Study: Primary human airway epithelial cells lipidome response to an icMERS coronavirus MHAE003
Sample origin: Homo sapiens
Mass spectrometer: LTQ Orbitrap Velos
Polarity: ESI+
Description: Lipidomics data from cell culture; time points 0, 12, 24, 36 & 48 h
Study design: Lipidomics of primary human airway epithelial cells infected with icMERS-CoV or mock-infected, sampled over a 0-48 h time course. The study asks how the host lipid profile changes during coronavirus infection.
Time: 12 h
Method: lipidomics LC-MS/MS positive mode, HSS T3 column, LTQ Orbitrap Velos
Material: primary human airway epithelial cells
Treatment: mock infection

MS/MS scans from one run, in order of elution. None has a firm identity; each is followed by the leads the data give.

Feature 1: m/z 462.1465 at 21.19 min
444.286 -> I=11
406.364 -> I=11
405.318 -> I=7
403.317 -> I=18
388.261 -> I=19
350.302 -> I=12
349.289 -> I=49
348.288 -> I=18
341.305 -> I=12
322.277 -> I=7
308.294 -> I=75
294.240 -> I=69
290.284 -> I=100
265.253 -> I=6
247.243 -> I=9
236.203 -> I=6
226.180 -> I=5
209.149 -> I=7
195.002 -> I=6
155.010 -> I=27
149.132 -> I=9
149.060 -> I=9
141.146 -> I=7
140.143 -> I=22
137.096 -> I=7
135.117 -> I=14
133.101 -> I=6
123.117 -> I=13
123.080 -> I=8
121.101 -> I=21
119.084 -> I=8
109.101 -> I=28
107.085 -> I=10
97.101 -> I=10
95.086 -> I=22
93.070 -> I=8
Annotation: Tentative composition C22H30ClNNaO4S+.

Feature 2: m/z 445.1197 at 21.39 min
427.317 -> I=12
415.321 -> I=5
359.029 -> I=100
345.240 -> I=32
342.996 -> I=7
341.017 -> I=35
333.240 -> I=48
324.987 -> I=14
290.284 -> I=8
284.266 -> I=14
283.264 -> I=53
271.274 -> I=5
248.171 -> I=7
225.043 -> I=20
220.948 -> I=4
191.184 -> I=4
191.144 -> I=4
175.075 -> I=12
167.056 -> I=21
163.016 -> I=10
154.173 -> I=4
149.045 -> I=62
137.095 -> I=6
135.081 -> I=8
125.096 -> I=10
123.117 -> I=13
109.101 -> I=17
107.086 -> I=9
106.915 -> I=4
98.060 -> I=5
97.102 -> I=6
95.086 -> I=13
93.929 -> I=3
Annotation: Small ions: 123.117 C9H15+, 109.101 C8H13+, 107.086 C8H11+, 97.102 C7H13+, 95.086 C7H11+. No confident formula. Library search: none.

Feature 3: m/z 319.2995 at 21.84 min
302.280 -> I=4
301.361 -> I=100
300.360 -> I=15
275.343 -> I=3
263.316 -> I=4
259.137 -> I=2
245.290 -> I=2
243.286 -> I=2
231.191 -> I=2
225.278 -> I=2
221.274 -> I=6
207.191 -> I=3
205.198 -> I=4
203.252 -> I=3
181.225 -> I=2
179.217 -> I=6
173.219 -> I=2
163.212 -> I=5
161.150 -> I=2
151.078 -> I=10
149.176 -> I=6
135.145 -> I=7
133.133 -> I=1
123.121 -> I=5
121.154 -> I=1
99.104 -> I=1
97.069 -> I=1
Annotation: The ion is C22H39O+. This scan alone may not settle the call. Much of the strong signal is not assigned to this ion.

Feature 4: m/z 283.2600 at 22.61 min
283.263 -> I=100 C18H35O2+ (precursor)
265.253 -> I=5 C18H33O+
264.268 -> I=1
253.268 -> I=1
247.242 -> I=5 C18H31+
237.249 -> I=1
227.143 -> I=2
191.180 -> I=1
183.174 -> I=1 C12H23O+
177.164 -> I=1
169.158 -> I=1 C11H21O+
165.164 -> I=2 C12H21+
163.148 -> I=3
155.143 -> I=3 C10H19O+
151.148 -> I=3 C11H19+
149.132 -> I=6 C11H17+
141.127 -> I=2 C9H17O+
139.112 -> I=1 C9H15O+
137.132 -> I=3 C10H17+
135.117 -> I=8 C10H15+
135.081 -> I=1
127.112 -> I=2 C8H15O+
125.133 -> I=1 C9H17+
125.096 -> I=1 C8H13O+
123.117 -> I=6 C9H15+
121.101 -> I=8 C9H13+
113.096 -> I=1 C7H13O+
111.117 -> I=3 C8H15+
111.081 -> I=2 C7H11O+
109.101 -> I=13 C8H13+
107.085 -> I=4 C8H11+
99.080 -> I=2 C6H11O+
97.101 -> I=5 C7H13+
97.065 -> I=2 C6H9O+
95.086 -> I=14 C7H11+
93.070 -> I=2 C7H9+
Annotation: Tentative composition C18H35O2+.

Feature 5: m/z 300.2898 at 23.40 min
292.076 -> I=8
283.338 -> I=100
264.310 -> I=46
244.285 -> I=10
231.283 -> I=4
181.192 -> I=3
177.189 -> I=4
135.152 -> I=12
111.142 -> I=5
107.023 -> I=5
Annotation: The ion is C18H38NO2+. Much of the strong signal is not assigned to this ion.

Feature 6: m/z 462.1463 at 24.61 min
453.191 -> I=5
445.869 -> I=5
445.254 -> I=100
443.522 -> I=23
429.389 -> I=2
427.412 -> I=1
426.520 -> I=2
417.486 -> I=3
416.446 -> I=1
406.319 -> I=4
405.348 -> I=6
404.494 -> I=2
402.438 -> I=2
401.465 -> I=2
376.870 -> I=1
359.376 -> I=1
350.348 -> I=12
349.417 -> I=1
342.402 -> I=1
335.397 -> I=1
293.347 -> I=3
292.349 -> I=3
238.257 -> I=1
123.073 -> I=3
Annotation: Tentative composition C22H30ClNNaO4S+. This scan alone may not settle the call. Much of the strong signal is not assigned to this ion.

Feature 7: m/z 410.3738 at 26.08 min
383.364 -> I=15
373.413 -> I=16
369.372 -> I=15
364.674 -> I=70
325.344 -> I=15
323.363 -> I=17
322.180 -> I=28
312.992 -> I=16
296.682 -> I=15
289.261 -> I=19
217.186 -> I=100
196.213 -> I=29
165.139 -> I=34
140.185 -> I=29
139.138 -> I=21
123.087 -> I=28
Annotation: Losses from the precursor: HCN to 383.364. Small ions: 165.139 C10H17N2+. No confident formula. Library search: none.

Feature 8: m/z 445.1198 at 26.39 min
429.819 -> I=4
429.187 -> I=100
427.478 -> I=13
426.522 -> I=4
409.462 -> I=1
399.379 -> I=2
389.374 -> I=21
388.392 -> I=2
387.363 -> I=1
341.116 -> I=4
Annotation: Likely siloxane background ion. This scan alone may not settle the call.

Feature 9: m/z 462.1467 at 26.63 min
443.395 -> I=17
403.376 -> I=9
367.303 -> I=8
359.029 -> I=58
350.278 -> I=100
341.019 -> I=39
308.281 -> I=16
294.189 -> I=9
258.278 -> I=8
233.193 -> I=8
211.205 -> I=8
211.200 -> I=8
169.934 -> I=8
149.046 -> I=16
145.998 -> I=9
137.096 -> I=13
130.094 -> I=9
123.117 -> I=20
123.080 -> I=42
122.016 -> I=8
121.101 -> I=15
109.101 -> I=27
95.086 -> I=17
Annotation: Likely formula C22H30ClNO4S ([M+Na]+, ion C22H30ClNNaO4S+).

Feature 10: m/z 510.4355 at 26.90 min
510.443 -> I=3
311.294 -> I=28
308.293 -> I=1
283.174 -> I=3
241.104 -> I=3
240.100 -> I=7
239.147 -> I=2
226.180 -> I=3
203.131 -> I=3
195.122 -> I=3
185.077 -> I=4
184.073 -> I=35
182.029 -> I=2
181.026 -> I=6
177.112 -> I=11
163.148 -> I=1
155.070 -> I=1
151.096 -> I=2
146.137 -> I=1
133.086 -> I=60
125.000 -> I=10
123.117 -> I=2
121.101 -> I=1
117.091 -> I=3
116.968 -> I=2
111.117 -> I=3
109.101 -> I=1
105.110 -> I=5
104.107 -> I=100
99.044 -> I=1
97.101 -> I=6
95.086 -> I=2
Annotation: Small ions: 104.107 C5H14NO+, 97.101 C7H13+. Often a marker: 104.107 (choline); isomers are possible. Tentative formulas, best first: C31H57N3NaO+ 0.21. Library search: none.

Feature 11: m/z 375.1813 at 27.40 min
375.182 -> I=100 C22H23N4O2+ (precursor)
357.279 -> I=25
357.171 -> I=7 C22H21N4O+
339.267 -> I=4
273.185 -> I=7
259.169 -> I=6
256.108 -> I=9 C14H14N3O2+
254.092 -> I=30 C14H12N3O2+
249.148 -> I=4
245.154 -> I=8
235.133 -> I=4
231.138 -> I=13 C15H19O2+
229.159 -> I=6
227.081 -> I=4 C13H11N2O2+
226.097 -> I=5 C13H12N3O+
221.117 -> I=5
217.122 -> I=9 C14H17O2+
207.102 -> I=12 C10H13N3O2+•
203.143 -> I=7 C14H19O+
203.107 -> I=13 C13H15O2+
193.086 -> I=9
189.127 -> I=5 C13H17O+
189.091 -> I=9 C12H13O2+
179.070 -> I=6
167.070 -> I=4
149.060 -> I=24 C9H9O2+
148.076 -> I=7 C9H10NO+
135.080 -> I=5 C9H11O+
133.076 -> I=10 C8H9N2+
123.080 -> I=6 C8H11O+
121.089 -> I=54 C8H11N+•
120.081 -> I=92 C8H10N+
111.117 -> I=8 C8H15+
109.101 -> I=3
105.070 -> I=22 C8H9+
97.101 -> I=8 C7H13+
Annotation: Tentative composition C22H23N4O2+.
Possible structures for C22H22N4O2 [M+H]+ (probability): 0.18 Cc1ccc(N=Nc2cc(N=Nc3ccc(C)c(C)c3)c(O)cc2O)c(C)c1; 0.13 4,6-bis[(2,4-dimethylphenyl)diazenyl]benzene-1,3-diol, Cc1ccc(N=Nc2cc(N=Nc3ccc(C)cc3C)c(O)cc2O)c(C)c1; 0.07 Cc1ccc(NN=c2ccc(=O)c(=NNc3ccc(C)cc3C)c2=O)c(C)c1; 0.62 not listed

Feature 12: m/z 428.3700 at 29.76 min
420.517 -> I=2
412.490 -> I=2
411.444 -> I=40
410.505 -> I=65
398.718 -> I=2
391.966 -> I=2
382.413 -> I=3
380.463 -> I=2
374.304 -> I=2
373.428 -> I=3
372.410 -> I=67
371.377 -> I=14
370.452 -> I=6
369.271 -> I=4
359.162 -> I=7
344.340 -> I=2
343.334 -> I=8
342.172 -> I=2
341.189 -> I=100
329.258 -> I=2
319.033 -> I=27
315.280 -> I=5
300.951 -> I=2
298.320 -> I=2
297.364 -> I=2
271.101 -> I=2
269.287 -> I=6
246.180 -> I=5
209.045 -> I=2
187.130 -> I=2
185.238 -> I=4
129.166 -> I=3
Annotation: Tentative composition C25H50NO4+. This scan alone may not settle the call. Much of the strong signal is not assigned to this ion.

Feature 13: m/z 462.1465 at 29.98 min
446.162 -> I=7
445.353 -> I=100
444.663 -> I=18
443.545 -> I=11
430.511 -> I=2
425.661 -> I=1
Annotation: Tentative composition C22H30ClNNaO4S+. This scan alone may not settle the call. Much of the strong signal is not assigned to this ion.

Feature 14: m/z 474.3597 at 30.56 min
457.330 -> I=1
418.222 -> I=26
417.218 -> I=7
362.160 -> I=10
361.156 -> I=6
331.190 -> I=4
306.096 -> I=2
305.093 -> I=1
195.138 -> I=100 C12H19O2+
167.143 -> I=3
151.148 -> I=4 C11H19+
149.132 -> I=3
139.075 -> I=4
109.101 -> I=5 C8H13+
Annotation: Likely formula C29H44O4 ([M+NH4]+, ion C29H48NO4+).

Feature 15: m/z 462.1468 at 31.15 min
445.460 -> I=28
410.827 -> I=25
386.297 -> I=27
370.203 -> I=26 C22H28NO4+
359.030 -> I=94
267.765 -> I=27
261.144 -> I=24
247.744 -> I=27
178.036 -> I=22
149.045 -> I=30
137.132 -> I=57 C10H17+
136.052 -> I=45 C5H11ClNO+
133.113 -> I=20
133.107 -> I=20
123.117 -> I=100 C9H15+
123.080 -> I=49 C8H11O+
121.101 -> I=31 C9H13+
109.101 -> I=67 C8H13+
95.085 -> I=54 C7H11+
93.070 -> I=27 C7H9+
Annotation: Tentatively Cc1cc(Cl)ccc1S(=O)(=O)NCC1C2CCC(CC2)C1C=CCCCC(=O)O (C22H30ClNO4S, [M+Na]+).
Possible structures for C22H30ClNO4S [M+Na]+ (probability): 0.56 Cc1cc(Cl)ccc1S(=O)(=O)NCC1C2CCC(CC2)C1C=CCCCC(=O)O; 0.44 not listed
